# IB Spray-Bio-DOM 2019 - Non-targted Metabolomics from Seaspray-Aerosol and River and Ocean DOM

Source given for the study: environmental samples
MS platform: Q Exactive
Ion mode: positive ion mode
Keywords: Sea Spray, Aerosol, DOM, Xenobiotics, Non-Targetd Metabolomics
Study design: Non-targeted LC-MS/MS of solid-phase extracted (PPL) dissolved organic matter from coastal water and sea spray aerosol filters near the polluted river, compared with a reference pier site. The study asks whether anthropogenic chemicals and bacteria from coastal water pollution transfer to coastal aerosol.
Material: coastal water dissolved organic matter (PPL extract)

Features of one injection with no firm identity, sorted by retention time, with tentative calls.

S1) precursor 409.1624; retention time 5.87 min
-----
mz=89.0599, int=0.07, assignment=C4H9O2+
mz=91.0543, int=0.05, assignment=C7H7+
mz=98.9843, int=0.05, assignment=H4O4P+
mz=105.0700, int=0.04, assignment=C8H9+
mz=107.0857, int=0.19, assignment=C8H11+
mz=109.0650, int=0.04
mz=117.0700, int=0.04
mz=125.0000, int=0.47, assignment=C2H6O4P+
mz=133.0650, int=0.05, assignment=C9H9O+
mz=133.0861, int=0.04
mz=135.0806, int=1.00, assignment=C9H11O+
mz=161.0963, int=0.07, assignment=C11H13O+
mz=169.0262, int=0.16, assignment=C4H10O5P+
mz=179.1068, int=0.21, assignment=C11H15O2+
mz=213.0525, int=0.04
mz=223.1330, int=0.08, assignment=C13H19O3+
mz=409.1609, int=0.13, assignment=precursor
-----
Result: [M+H]+ of C17H29O9P; a weak lead is Cc1ccc(OCCOCCOCCOCCOCCOP(=O)(O)O)cc1 or something close to it. (p = 0.52).
Chance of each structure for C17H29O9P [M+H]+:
Cc1ccc(OCCOCCOCCOCCOCCOP(=O)(O)O)cc1: 0.16
something else: 0.84

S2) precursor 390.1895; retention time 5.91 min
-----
mz=99.0442, int=0.05, assignment=C5H7O2+
mz=107.0260, int=0.28, assignment=C4H8ClO+
mz=115.0757, int=0.04
mz=117.0548, int=1.00, assignment=C5H9O3+
mz=151.0523, int=0.24, assignment=C6H12ClO2+
mz=161.0813, int=0.09, assignment=C7H13O4+
mz=195.0788, int=0.11, assignment=C8H16ClO3+
mz=239.1061, int=0.03
-----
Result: Tentatively COC(=O)COCCOCCOCCOCCOCCOCCCl (C15H29ClO8, [M+NH4]+). (p = 0.62).
Chance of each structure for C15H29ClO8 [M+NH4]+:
COC(=O)COCCOCCOCCOCCOCCOCCCl: 0.62
O=C(O)CCOCCOCCOCCOCCOCCOCCCl: 0.06
something else: 0.32

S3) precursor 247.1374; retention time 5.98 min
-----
mz=81.0701, int=0.18, assignment=C6H9+
mz=93.0700, int=0.07, assignment=C7H9+
mz=101.0421, int=0.06, assignment=C5H9S+
mz=107.0856, int=0.06, assignment=C8H11+
mz=109.0649, int=0.09, assignment=C7H9O+
mz=113.0598, int=0.42, assignment=C6H9O2+
mz=119.0857, int=0.07, assignment=C9H11+
mz=121.1013, int=0.32, assignment=C9H13+
mz=123.1169, int=0.07, assignment=C9H15+
mz=135.1169, int=0.09, assignment=C10H15+
mz=141.0911, int=0.07, assignment=C8H13O2+
mz=145.1014, int=0.07, assignment=C11H13+
mz=147.1170, int=0.06, assignment=C11H15+
mz=153.0734, int=0.19, assignment=C9H13S+
mz=155.0890, int=0.10, assignment=C9H15S+
mz=163.1119, int=0.12, assignment=C11H15O+
mz=179.0891, int=0.06, assignment=C11H15S+
mz=187.1134, int=0.06
mz=197.0997, int=0.19, assignment=C11H17OS+
mz=215.1104, int=1.00, assignment=C11H19O2S+
mz=229.1253, int=0.12, assignment=C12H21O2S+
mz=247.1360, int=0.47, assignment=precursor
-----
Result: Ion C12H23O3S+, likely [M+H]+ of C12H22O3S; structure open. (p = 0.70)

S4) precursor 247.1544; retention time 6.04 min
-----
mz=81.0701, int=0.04, assignment=C6H9+
mz=113.0598, int=1.00, assignment=C6H9O2+
mz=117.0911, int=0.06, assignment=C6H13O2+
mz=121.1013, int=0.07, assignment=C9H13+
mz=153.0734, int=0.04
mz=187.1138, int=0.03
mz=197.0996, int=0.04
mz=215.1103, int=0.28
mz=229.1249, int=0.04
-----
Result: Ion C12H23O5+, likely [M+H]+ of C12H22O5; structure open. (p = 0.84)

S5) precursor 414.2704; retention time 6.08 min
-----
mz=103.0755, int=1.00, assignment=C5H11O2+
mz=117.0548, int=0.16, assignment=C5H9O3+
mz=117.0911, int=0.05, assignment=C6H13O2+
mz=131.0705, int=0.08, assignment=C6H11O3+
mz=147.1018, int=0.25, assignment=C7H15O3+
mz=161.1175, int=0.10, assignment=C8H17O3+
mz=414.2738, int=0.03, assignment=precursor
-----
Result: Ion C18H40NO9+, likely [M+NH4]+ of C18H36O9; structure open. (p = 0.82).
Chance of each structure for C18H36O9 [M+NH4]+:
CCOC(=O)CCOCCOCCOCCOCCOCCOCCOC: 0.18
COCCOCCOCCOCCOCCOCCOCCOCCC=O: 0.05
COCCOCCOCCOCCOCCOCCOCCOCC1CO1: 0.04
something else: 0.73

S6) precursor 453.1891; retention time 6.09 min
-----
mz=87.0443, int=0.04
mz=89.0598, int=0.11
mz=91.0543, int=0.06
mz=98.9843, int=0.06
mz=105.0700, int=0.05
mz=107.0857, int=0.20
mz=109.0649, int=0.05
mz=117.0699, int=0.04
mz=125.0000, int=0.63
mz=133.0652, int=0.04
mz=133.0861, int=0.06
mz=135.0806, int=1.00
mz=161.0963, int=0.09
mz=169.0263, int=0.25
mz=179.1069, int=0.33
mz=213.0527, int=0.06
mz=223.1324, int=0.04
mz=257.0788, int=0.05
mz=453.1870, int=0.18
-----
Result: Candidate ion formulas, none certain: C19H34O10P+ (97% of fragment height); C24H30NaO7+ (97% of fragment height). Small ions: 135.0806 C9H11O+, 109.0649 C7H9O+, 107.0857 C8H11+, 105.0700 C8H9+, 91.0543 C7H7+, 89.0598 C4H9O2+.

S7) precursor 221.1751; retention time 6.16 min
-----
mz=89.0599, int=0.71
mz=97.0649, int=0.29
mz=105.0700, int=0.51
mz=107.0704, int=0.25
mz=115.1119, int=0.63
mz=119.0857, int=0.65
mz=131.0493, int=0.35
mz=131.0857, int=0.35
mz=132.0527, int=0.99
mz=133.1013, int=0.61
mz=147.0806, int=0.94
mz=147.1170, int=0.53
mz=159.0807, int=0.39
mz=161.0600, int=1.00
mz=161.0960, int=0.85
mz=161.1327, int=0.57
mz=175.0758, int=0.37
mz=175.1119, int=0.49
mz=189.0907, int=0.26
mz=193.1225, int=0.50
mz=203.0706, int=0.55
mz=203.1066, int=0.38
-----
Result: Ion C11H25O4+, likely [M+H]+ of C11H24O4; structure open. Much of the strong signal is not assigned to this ion.

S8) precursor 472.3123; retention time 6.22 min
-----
mz=87.0443, int=0.20, assignment=C4H7O2+
mz=89.0599, int=1.00, assignment=C4H9O2+
mz=97.0650, int=0.19, assignment=C6H9O+
mz=99.0443, int=0.16, assignment=C5H7O2+
mz=101.0599, int=0.23, assignment=C5H9O2+
mz=103.0391, int=0.14, assignment=C4H7O3+
mz=103.0755, int=0.06, assignment=C5H11O2+
mz=115.0756, int=0.34, assignment=C6H11O2+
mz=117.0548, int=0.31, assignment=C5H9O3+
mz=129.0548, int=0.29, assignment=C6H9O3+
mz=129.0912, int=0.90, assignment=C7H13O2+
mz=131.0705, int=0.16, assignment=C6H11O3+
mz=133.0861, int=0.74
mz=141.0912, int=0.70, assignment=C8H13O2+
mz=159.1021, int=0.12, assignment=C8H15O3+
mz=161.0813, int=0.08, assignment=C7H13O4+
mz=177.1126, int=0.19, assignment=C8H17O4+
mz=203.1278, int=0.14, assignment=C10H19O4+
mz=219.0865, int=0.16, assignment=C9H15O6+
mz=247.1543, int=0.08, assignment=C12H23O5+
mz=423.2598, int=0.24, assignment=C20H39O9+
mz=455.2855, int=0.08, assignment=C21H43O10+
-----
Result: Ion C21H46NO10+, likely [M+NH4]+ of C21H42O10; structure open. This scan alone may not settle the call. (p = 0.92).
Chance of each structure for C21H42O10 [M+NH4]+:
COC(=O)CCOCCOCCOCCOCCOCCOCCOCCOC(C)C: 0.23
CCOCCOCCOCCOCCOCCOCCOCCOCCC(=O)OCC: 0.11
CCCOCCOCCOCCOCCOCCOCCOCCOCCC(=O)OC: 0.03
something else: 0.63

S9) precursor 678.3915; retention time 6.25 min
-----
mz=87.0443, int=0.52, assignment=C4H7O2+
mz=89.0599, int=0.08, assignment=C4H9O2+
mz=99.0442, int=0.28, assignment=C5H7O2+
mz=115.0755, int=0.04, assignment=C6H11O2+
mz=117.0548, int=1.00, assignment=C5H9O3+
mz=131.0704, int=0.23, assignment=C6H11O3+
mz=133.0860, int=0.05
mz=161.0811, int=0.09, assignment=C7H13O4+
mz=175.0968, int=0.06, assignment=C8H15O4+
mz=678.3945, int=0.04, assignment=precursor
-----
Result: [M+NH4]+ of C29H56O16; a weak lead is COC(=O)CCOCCOCCOCCOCCOCCOCCOCCOCCOCCOCCOCCOCC(=O)OC or something close to it. Class: Carboxylic acids and derivatives. (p = 0.50).
Chance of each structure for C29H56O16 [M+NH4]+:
COC(=O)CCOCCOCCOCCOCCOCCOCCOCCOCCOCCOCCOCCOCC(=O)OC: 0.37
COC(=O)CCOCCOCCOCCOCCOCCOCCOCCOCCOCCOCCOCCOCCC(=O)O: 0.25
CC(=O)OCCOCCOCCOCCOCCOCCOCCOCCOCCOCCOCCOCCOCCC(=O)O: 0.07
COC(=O)COCCOCCOCCOCCOCCOCCOCCOCCOCCOCCOCCOCCOC(C)=O: 0.04
something else: 0.27

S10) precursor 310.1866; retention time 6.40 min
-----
mz=79.0545, int=0.04, assignment=C6H7+
mz=81.0702, int=0.06, assignment=C6H9+
mz=85.0286, int=1.00, assignment=C4H5O2+
mz=89.0599, int=0.17, assignment=C4H9O2+
mz=90.0632, int=0.06
mz=93.0700, int=0.06, assignment=C7H9+
mz=105.0700, int=0.05, assignment=C8H9+
mz=107.0856, int=0.03
mz=115.0755, int=0.26, assignment=C6H11O2+
mz=117.0548, int=0.37, assignment=C5H9O3+
mz=121.1013, int=0.09, assignment=C9H13+
mz=127.0755, int=0.08, assignment=C7H11O2+
mz=131.0859, int=0.04, assignment=C10H11+
mz=149.0963, int=0.05, assignment=C10H13O+
mz=157.0499, int=0.07, assignment=C7H9O4+
mz=161.0811, int=0.08, assignment=C7H13O4+
mz=212.1185, int=0.05
mz=251.1283, int=0.08
-----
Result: Ion C13H28NO7+, likely [M+NH4]+ of C13H24O7; structure open. (p = 0.82)

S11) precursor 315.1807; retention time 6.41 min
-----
mz=89.0599, int=0.44, assignment=C4H9O2+
mz=91.0543, int=0.09, assignment=C7H7+
mz=93.0700, int=0.25, assignment=C7H9+
mz=95.0493, int=0.10, assignment=C6H7O+
mz=107.0856, int=0.06, assignment=C8H11+
mz=119.0858, int=0.07, assignment=C9H11+
mz=121.0650, int=1.00, assignment=C8H9O+
mz=131.0858, int=0.06, assignment=C10H11+
mz=133.0861, int=0.20
mz=135.0807, int=0.07, assignment=C9H11O+
mz=145.1013, int=0.06, assignment=C11H13+
mz=147.0806, int=0.08, assignment=C10H11O+
mz=149.0964, int=0.07, assignment=C10H13O+
mz=159.1170, int=0.06, assignment=C12H15+
mz=163.0754, int=0.06, assignment=C10H11O2+
mz=165.0913, int=0.31, assignment=C10H13O2+
mz=177.0913, int=0.08
mz=187.1122, int=0.07, assignment=C13H15O+
mz=191.1065, int=0.07
mz=205.0863, int=0.07
mz=209.1174, int=0.09, assignment=C12H17O3+
mz=219.1383, int=0.06, assignment=C14H19O2+
-----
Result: Tentatively 2-[2-[2-[2-(2-phenoxyethoxy)ethoxy]ethoxy]ethoxy]ethanol, OCCOCCOCCOCCOCCOc1ccccc1 (C16H26O6, [M+H]+). Class: Phenol ethers. (p = 0.66).
Chance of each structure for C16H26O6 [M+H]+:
2-[2-[2-[2-(2-phenoxyethoxy)ethoxy]ethoxy]ethoxy]ethanol, OCCOCCOCCOCCOCCOc1ccccc1: 0.66
something else: 0.34

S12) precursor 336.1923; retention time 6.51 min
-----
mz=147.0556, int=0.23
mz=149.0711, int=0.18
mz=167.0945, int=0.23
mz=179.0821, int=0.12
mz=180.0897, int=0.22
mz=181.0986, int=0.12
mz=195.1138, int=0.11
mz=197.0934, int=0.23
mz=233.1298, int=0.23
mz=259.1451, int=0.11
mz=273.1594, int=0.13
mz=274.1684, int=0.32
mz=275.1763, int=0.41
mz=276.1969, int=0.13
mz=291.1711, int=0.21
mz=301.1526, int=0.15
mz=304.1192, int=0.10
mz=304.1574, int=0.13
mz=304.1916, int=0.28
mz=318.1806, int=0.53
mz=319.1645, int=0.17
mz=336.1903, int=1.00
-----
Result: Losses from the precursor: CH3NO to 291.1711.

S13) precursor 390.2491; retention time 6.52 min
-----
mz=81.0701, int=0.05, assignment=C6H9+
mz=86.0967, int=0.06
mz=87.0443, int=0.43, assignment=C4H7O2+
mz=89.0600, int=0.27, assignment=C4H9O2+
mz=91.0544, int=1.00, assignment=C7H7+
mz=93.0702, int=0.05, assignment=C7H9+
mz=95.0859, int=0.05, assignment=C7H11+
mz=99.0443, int=0.05, assignment=C5H7O2+
mz=101.0599, int=0.23, assignment=C5H9O2+
mz=107.0494, int=0.07, assignment=C7H7O+
mz=130.0864, int=0.06
mz=131.0707, int=0.14, assignment=C6H11O3+
mz=133.0862, int=0.19
mz=136.0622, int=0.05
mz=146.0272, int=0.05
mz=175.0976, int=0.11, assignment=C8H15O4+
mz=179.0706, int=0.42, assignment=C10H11O3+
mz=223.1337, int=0.06
mz=305.1415, int=0.06
mz=316.2140, int=0.08
mz=323.1519, int=0.05
mz=373.2249, int=0.09
-----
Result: Tentatively OCCOCCOCCOCCOCCOCCOCc1ccccc1 (C19H32O7, [M+NH4]+). Class: Benzene and substituted derivatives. This scan alone may not settle the call. (p = 0.69).
Chance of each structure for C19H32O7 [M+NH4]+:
OCCOCCOCCOCCOCCOCCOCc1ccccc1: 0.69
something else: 0.31

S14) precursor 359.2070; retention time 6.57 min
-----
mz=81.0702, int=0.04
mz=87.0443, int=0.03
mz=89.0599, int=0.51, assignment=C4H9O2+
mz=91.0544, int=0.08, assignment=C7H7+
mz=93.0701, int=0.23, assignment=C7H9+
mz=95.0493, int=0.07, assignment=C6H7O+
mz=95.0857, int=0.05, assignment=C7H11+
mz=103.0543, int=0.04
mz=109.1014, int=0.03
mz=119.0492, int=0.03
mz=119.0858, int=0.04, assignment=C9H11+
mz=121.0650, int=1.00, assignment=C8H9O+
mz=121.1011, int=0.03
mz=133.0862, int=0.23
mz=147.0807, int=0.08, assignment=C10H11O+
mz=165.0914, int=0.33, assignment=C10H13O2+
mz=177.1125, int=0.04
mz=209.1171, int=0.06, assignment=C12H17O3+
mz=238.2170, int=0.08
mz=256.2276, int=0.16
mz=359.2055, int=0.54, assignment=precursor
-----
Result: Tentatively OCCOCCOCCOCCOCCOCCOc1ccccc1 (C18H30O7, [M+H]+). Class: Phenol ethers. (p = 0.65).
Chance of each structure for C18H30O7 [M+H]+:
OCCOCCOCCOCCOCCOCCOc1ccccc1: 0.65
something else: 0.35

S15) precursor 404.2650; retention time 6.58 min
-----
mz=81.0703, int=0.25, assignment=C6H9+
mz=89.0600, int=0.52, assignment=C4H9O2+
mz=93.0700, int=0.25, assignment=C7H9+
mz=101.0600, int=0.21, assignment=C5H9O2+
mz=116.0707, int=0.29, assignment=C5H10NO2+
mz=121.0650, int=1.00, assignment=C8H9O+
mz=133.0862, int=0.53
mz=135.0807, int=0.24, assignment=C9H11O+
mz=137.0600, int=0.24, assignment=C8H9O2+
mz=147.1170, int=0.29, assignment=C11H15+
mz=149.0601, int=0.42, assignment=C9H9O2+
mz=165.0914, int=0.83, assignment=C10H13O2+
mz=174.1856, int=0.27, assignment=C10H24NO+
mz=193.0502, int=0.24, assignment=C10H9O4+
mz=193.1228, int=0.30, assignment=C12H17O2+
mz=201.0550, int=0.56, assignment=C12H9O3+
mz=209.1174, int=0.44, assignment=C12H17O3+
mz=277.1075, int=0.21
mz=308.0685, int=0.28
mz=337.1319, int=0.22
mz=359.2074, int=0.73, assignment=C18H31O7+
mz=369.0970, int=0.89
-----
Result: Best ion formula, uncertain: C20H38NO7+. (p = 0.57)

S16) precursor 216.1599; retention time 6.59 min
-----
mz=85.1014, int=0.15, assignment=C6H13+
mz=87.0443, int=0.07, assignment=C4H7O2+
mz=100.0394, int=0.94, assignment=C4H6NO2+
mz=102.1279, int=0.11, assignment=C6H16N+
mz=115.0392, int=0.51, assignment=C5H7O3+
mz=138.0996, int=0.04
mz=166.0946, int=0.03
mz=170.1905, int=0.03
mz=184.1335, int=1.00, assignment=C10H18NO2+
mz=198.2220, int=0.03
mz=216.1591, int=0.09, assignment=precursor
-----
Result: [M+H]+ of C11H21NO3; a weak lead is methyl 4-(hexylamino)-4-oxobutanoate, CCCCCCNC(=O)CCC(=O)OC or something close to it. Class: Fatty Acyls. (p = 0.50).
Chance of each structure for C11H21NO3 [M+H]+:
methyl 4-(hexylamino)-4-oxobutanoate, CCCCCCNC(=O)CCC(=O)OC: 0.16
something else: 0.84

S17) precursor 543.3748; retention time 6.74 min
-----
mz=81.0702, int=0.25, assignment=C6H9+
mz=83.0494, int=1.00, assignment=C5H7O+
mz=85.0286, int=0.05, assignment=C4H5O2+
mz=85.0651, int=0.09, assignment=C5H9O+
mz=87.0443, int=0.29, assignment=C4H7O2+
mz=89.0599, int=0.12, assignment=C4H9O2+
mz=97.0652, int=0.04, assignment=C6H9O+
mz=99.0442, int=0.14, assignment=C5H7O2+
mz=101.0599, int=0.20, assignment=C5H9O2+
mz=109.0650, int=0.10, assignment=C7H9O+
mz=111.0808, int=0.07, assignment=C7H11O+
mz=115.0755, int=0.09, assignment=C6H11O2+
mz=117.0548, int=0.06, assignment=C5H9O3+
mz=117.0912, int=0.17, assignment=C6H13O2+
mz=127.0756, int=0.69, assignment=C7H11O2+
mz=129.0912, int=0.17, assignment=C7H13O2+
mz=133.0863, int=0.05
mz=141.0912, int=0.19, assignment=C8H13O2+
mz=159.1021, int=0.11, assignment=C8H15O3+
mz=177.1127, int=0.04, assignment=C8H17O4+
mz=185.1174, int=0.06, assignment=C10H17O3+
mz=217.1435, int=0.06, assignment=C11H21O4+
-----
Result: Best ion formula, uncertain: C26H55O11+. (p = 0.76)

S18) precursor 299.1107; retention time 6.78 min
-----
mz=95.0857, int=0.04, assignment=C7H11+
mz=105.0700, int=0.04, assignment=C8H9+
mz=107.0857, int=0.04, assignment=C8H11+
mz=119.0857, int=0.05, assignment=C9H11+
mz=121.1014, int=0.04, assignment=C9H13+
mz=122.0238, int=0.11
mz=133.1014, int=0.05
mz=147.0807, int=0.05, assignment=C10H11O+
mz=147.1170, int=0.05, assignment=C11H15+
mz=161.0964, int=0.05, assignment=C11H13O+
mz=175.1122, int=0.05
mz=179.1069, int=0.04, assignment=C11H15O2+
mz=189.0914, int=0.06
mz=193.1226, int=0.04
mz=203.1069, int=0.06
mz=207.1017, int=0.06, assignment=C12H15O3+
mz=211.0580, int=0.06, assignment=C8H12NaO5+
mz=221.1173, int=0.07
mz=235.1324, int=0.04
mz=249.1127, int=0.05
mz=271.0788, int=0.04, assignment=C10H16NaO7+
mz=299.1107, int=1.00, assignment=precursor
-----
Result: Best ion formula, uncertain: C12H20NaO7+. This scan alone may not settle the call. (p = 0.76)

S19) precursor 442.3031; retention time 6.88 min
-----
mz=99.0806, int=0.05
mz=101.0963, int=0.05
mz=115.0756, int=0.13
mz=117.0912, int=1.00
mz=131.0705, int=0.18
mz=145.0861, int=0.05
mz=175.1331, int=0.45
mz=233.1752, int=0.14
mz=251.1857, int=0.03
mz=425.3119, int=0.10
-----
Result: Small ions: 131.0705 C6H11O3+, 117.0912 C6H13O2+, 115.0756 C6H11O2+.

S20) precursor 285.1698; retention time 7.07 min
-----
mz=89.0599, int=0.37, assignment=C4H9O2+
mz=91.0543, int=0.10, assignment=C7H7+
mz=105.0701, int=0.12, assignment=C8H9+
mz=107.0857, int=0.27, assignment=C8H11+
mz=109.0650, int=0.09, assignment=C7H9O+
mz=119.0857, int=0.14, assignment=C9H11+
mz=133.0861, int=0.11
mz=133.1013, int=0.12
mz=135.0806, int=1.00, assignment=C9H11O+
mz=147.0806, int=0.11, assignment=C10H11O+
mz=147.1171, int=0.13, assignment=C11H15+
mz=161.0963, int=0.11
mz=161.1327, int=0.10, assignment=C12H17+
mz=175.1120, int=0.11, assignment=C12H15O+
mz=179.1069, int=0.34, assignment=C11H15O2+
mz=189.1276, int=0.13, assignment=C13H17O+
mz=193.0864, int=0.10
mz=207.1019, int=0.10, assignment=C12H15O3+
mz=207.1384, int=0.12, assignment=C13H19O2+
mz=217.1228, int=0.14, assignment=C14H17O2+
mz=235.1335, int=0.13, assignment=C14H19O3+
mz=267.1403, int=0.13
-----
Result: Ion C15H25O5+, likely [M+H]+ of C15H24O5; structure open. (p = 0.88).
Chance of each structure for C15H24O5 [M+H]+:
2-[2-[2-[2-(4-methylphenoxy)ethoxy]ethoxy]ethoxy]ethanol, Cc1ccc(OCCOCCOCCOCCO)cc1: 0.07
2-[2-[2-[2-(3-methylphenoxy)ethoxy]ethoxy]ethoxy]ethanol, Cc1cccc(OCCOCCOCCOCCO)c1: 0.03
something else: 0.90

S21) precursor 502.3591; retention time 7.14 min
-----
mz=87.0443, int=0.12, assignment=C4H7O2+
mz=89.0599, int=1.00, assignment=C4H9O2+
mz=101.0599, int=0.03
mz=103.0755, int=0.09, assignment=C5H11O2+
mz=115.1119, int=0.16, assignment=C7H15O+
mz=117.0911, int=0.04
mz=131.0705, int=0.07, assignment=C6H11O3+
mz=133.0861, int=0.79
mz=159.1382, int=0.10, assignment=C9H19O2+
mz=175.0971, int=0.04
mz=177.1125, int=0.27, assignment=C8H17O4+
mz=221.1388, int=0.04
mz=283.1758, int=0.04
mz=371.2283, int=0.14, assignment=C16H35O9+
mz=485.3329, int=0.04, assignment=C23H49O10+
-----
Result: Ion C23H52NO10+, likely [M+NH4]+ of C23H48O10; structure open. Class: Organooxygen compounds. (p = 0.88).
Chance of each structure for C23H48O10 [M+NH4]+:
CC(CO)OCC(C)OCC(C)OCC(C)OCC(C)OCCOCCOCCOCCO (in silico): 0.09
CC(O)COC(C)COC(C)COC(C)COC(C)COCCOCCOCCOCCO (in silico): 0.08
something else: 0.83

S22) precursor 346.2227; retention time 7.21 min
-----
mz=89.0598, int=0.48, assignment=C4H9O2+
mz=91.0542, int=0.03
mz=107.0856, int=0.15, assignment=C8H11+
mz=109.0649, int=0.03
mz=133.0652, int=0.04
mz=133.0861, int=0.32
mz=135.0805, int=1.00, assignment=C9H11O+
mz=161.0962, int=0.08, assignment=C11H13O+
mz=177.1122, int=0.05, assignment=C8H17O4+
mz=179.1068, int=0.39, assignment=C11H15O2+
mz=223.1331, int=0.10
mz=329.1964, int=0.25, assignment=C17H29O6+
-----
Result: [M+NH4]+ of C17H28O6; a weak lead is Cc1ccc(OCCOCCOCCOCCOCCO)cc1 or something close to it. (p = 0.51).
Chance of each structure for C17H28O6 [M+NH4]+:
Cc1ccc(OCCOCCOCCOCCOCCO)cc1: 0.33
Cc1cccc(OCCOCCOCCOCCOCCO)c1 (in silico): 0.04
Cc1ccccc1OCCOCCOCCOCCOCCO (in silico): 0.03
something else: 0.60
